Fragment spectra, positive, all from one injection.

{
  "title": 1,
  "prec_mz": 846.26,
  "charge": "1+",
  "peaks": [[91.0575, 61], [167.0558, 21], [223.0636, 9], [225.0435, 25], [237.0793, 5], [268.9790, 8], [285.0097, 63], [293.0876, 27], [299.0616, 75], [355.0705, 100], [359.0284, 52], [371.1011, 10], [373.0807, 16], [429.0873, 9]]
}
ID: Reads as siloxane background ion. Confidence 0.95. RT = 12.1 min

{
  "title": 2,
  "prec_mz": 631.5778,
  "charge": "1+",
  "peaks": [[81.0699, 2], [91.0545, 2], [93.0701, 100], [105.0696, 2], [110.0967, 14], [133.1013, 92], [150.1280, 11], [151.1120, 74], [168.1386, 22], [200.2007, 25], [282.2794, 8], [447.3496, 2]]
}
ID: No formula scored well. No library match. RT = 12.1 min

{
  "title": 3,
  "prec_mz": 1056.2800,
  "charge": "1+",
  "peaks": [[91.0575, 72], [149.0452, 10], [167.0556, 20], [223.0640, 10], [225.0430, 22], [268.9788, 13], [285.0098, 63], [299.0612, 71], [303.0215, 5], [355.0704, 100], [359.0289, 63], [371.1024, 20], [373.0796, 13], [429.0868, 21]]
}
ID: Reads as siloxane background ion. Confidence 0.95. RT = 11.5 min

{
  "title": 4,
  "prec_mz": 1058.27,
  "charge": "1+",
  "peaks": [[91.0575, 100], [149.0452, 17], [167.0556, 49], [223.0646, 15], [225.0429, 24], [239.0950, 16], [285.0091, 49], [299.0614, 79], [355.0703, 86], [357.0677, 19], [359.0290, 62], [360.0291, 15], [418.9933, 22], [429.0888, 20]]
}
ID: Reads as siloxane background ion. Confidence 0.95. RT = 11.5 min

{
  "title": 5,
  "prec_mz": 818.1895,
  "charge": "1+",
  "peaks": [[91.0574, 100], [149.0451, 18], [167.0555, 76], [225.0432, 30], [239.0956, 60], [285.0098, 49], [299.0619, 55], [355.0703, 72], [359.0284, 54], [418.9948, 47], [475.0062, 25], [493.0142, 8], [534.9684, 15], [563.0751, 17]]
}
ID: Reads as siloxane background ion. Confidence 0.95. RT = 11.0 min

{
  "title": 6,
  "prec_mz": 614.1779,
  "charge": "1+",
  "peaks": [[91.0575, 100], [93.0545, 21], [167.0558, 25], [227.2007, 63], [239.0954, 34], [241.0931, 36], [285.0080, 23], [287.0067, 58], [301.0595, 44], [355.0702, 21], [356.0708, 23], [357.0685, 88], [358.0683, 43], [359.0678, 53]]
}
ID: No formula scored well. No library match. RT = 12.2 min

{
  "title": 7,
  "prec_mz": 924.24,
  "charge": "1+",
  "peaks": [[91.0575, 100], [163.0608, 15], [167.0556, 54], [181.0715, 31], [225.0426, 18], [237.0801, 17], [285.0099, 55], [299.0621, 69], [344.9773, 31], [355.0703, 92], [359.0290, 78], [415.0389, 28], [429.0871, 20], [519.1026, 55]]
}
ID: Reads as siloxane background ion. Confidence 0.95. RT = 12.6 min

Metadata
MS platform: Q Exactive
Sample metadata: run type: blank
Dataset: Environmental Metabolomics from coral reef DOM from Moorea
